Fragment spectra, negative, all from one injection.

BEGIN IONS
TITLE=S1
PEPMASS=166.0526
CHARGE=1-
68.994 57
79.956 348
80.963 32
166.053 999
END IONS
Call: Reads as inorganic or metal-containing ion. This scan alone may not settle the call. Confidence 0.78. RT = 5.4 min CE 35.

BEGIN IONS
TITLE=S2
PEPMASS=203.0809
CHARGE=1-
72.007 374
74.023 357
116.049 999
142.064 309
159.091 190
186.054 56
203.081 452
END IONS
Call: Ion formula probably C11H11N2O2-. The call may need more than this one scan. Much of the strong signal is not assigned to this ion. RT = 5.4 min CE 35.

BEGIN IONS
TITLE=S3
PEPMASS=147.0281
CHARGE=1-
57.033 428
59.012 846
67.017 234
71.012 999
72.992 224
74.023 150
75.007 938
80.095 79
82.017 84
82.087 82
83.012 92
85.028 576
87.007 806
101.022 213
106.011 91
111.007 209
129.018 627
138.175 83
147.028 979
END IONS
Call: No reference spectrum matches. No formula scored well. Neutral losses: H2O to 129.018, 2 H2O to 111.007, CH2O2 to 101.022, C2H4O2 to 87.007. RT = 5.5 min CE 35.

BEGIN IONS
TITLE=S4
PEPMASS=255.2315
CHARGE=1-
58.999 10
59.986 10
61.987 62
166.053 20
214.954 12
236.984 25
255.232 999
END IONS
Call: The ion is C16H31O2-. RT = 5.5 min CE 35.

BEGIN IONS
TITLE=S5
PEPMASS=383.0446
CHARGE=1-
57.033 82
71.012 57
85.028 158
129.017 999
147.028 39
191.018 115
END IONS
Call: The ion is C12H15O14-. Another ion of the same compound would help confirm this. Much of the strong signal is not assigned to this ion. RT = 5.5 min CE 35.

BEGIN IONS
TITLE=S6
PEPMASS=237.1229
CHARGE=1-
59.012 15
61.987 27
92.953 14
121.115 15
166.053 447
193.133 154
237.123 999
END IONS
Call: Ion formula probably C12H17N2O3-. This scan alone may not settle the call. RT = 5.6 min CE 35.

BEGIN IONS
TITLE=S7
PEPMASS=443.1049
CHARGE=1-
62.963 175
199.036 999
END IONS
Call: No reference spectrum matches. Candidate ion formulas, none certain: C17H23N4O6S2- 0.09. RT = 5.6 min CE 35.

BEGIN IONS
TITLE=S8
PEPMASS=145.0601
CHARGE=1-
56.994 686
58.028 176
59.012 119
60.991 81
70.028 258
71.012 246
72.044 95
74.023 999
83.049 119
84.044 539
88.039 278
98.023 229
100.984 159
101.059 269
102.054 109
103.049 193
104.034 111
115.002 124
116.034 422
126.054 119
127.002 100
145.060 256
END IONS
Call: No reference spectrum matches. No formula scored well. The spectrum may be mixed. RT = 5.7 min CE 35.

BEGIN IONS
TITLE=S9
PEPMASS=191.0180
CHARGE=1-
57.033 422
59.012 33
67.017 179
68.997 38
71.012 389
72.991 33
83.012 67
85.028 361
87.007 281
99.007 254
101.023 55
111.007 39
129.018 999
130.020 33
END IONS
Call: Ion formula probably C6H7O7-. This scan alone may not settle the call. Much of the strong signal is not assigned to this ion. RT = 5.8 min CE 35.

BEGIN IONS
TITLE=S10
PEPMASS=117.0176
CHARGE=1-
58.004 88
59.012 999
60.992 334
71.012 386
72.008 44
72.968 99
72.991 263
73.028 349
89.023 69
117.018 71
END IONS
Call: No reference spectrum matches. No formula scored well. Neutral losses: CO2 to 73.028, CH2O2 to 71.012. RT = 5.8 min CE 35.

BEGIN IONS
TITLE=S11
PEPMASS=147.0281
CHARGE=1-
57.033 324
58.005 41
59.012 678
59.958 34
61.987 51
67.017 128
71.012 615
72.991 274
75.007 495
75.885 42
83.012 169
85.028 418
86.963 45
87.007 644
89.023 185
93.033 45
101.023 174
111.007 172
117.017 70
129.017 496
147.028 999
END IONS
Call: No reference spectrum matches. No formula scored well. Neutral losses: H2O to 129.017, 2 H2O to 111.007, CH2O2 to 101.023, C2H4O2 to 87.007. RT = 5.9 min CE 35.

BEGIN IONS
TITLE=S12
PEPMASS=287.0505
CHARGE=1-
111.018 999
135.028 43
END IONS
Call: Ion formula probably C10H11N2O8-. RT = 5.9 min CE 35.

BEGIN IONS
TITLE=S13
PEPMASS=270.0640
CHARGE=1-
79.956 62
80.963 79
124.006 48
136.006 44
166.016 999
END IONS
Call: C8H16NO7S-; most likely C8H17NO7S as [M-H]-. No structure assigned. RT = 6.0 min CE 35.

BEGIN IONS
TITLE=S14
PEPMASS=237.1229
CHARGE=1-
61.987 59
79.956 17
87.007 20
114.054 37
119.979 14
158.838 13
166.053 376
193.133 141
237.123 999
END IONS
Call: Ion formula probably C12H17N2O3-. This scan alone may not settle the call. RT = 6.0 min CE 35.

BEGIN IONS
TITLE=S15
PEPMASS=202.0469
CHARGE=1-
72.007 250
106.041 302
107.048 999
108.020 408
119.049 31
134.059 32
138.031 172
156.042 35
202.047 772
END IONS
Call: The ion is C9H9NNaO3-. Another ion of the same compound would help confirm this. RT = 6.0 min CE 35.

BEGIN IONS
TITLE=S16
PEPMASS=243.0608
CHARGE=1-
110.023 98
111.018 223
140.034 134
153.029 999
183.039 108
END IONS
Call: The ion is C9H11N2O6-. RT = 6.0 min CE 35.

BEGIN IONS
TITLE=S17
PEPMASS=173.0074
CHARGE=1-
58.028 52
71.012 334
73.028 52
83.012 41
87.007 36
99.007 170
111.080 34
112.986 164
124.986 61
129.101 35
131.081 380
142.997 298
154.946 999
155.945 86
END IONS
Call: The ion is C6H5O6-. This scan alone may not settle the call. Much of the strong signal is not assigned to this ion. The spectrum may be mixed. RT = 6.1 min CE 35.

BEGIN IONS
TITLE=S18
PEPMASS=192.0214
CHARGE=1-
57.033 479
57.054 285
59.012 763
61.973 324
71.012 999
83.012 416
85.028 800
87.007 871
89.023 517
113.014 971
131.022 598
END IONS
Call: Ion formula probably C6H7O7-. What was isolated is the M+1 isotope of that ion. RT = 6.1 min CE 35.

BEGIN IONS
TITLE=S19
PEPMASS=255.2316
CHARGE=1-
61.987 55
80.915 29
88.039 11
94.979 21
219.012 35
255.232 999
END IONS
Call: The ion is C16H31O2-. RT = 6.2 min CE 35.

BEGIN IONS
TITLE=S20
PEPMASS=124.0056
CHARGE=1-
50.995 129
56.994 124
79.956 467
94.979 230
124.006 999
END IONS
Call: Reads as inorganic or metal-containing ion. Confidence 0.80. The spectrum may be mixed. RT = 6.3 min CE 35.

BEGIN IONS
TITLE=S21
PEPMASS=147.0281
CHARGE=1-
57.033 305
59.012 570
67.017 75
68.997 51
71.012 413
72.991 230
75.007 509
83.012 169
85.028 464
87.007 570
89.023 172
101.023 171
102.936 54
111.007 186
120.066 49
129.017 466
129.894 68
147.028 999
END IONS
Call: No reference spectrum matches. No formula scored well. Neutral losses: H2O to 129.017, 2 H2O to 111.007, CH2O2 to 101.023, C2H4O2 to 87.007. RT = 6.3 min CE 35.

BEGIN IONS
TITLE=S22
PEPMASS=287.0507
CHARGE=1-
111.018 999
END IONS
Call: Ion formula probably C10H11N2O8-. RT = 6.4 min CE 35.

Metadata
Organism: Mus musculus
Mass spectrometer: Thermo Q Exactive Orbitrap
Preparation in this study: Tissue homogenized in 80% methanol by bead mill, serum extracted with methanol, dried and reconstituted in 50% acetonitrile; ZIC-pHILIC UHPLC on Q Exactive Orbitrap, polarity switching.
Material: fetal brain
Time: embryonic day 15
Treatment: 13C-glucose infusion of dam for 3 hours
Health: normal pregnancy (euglycemic)
Genotype: wild type dam
Title: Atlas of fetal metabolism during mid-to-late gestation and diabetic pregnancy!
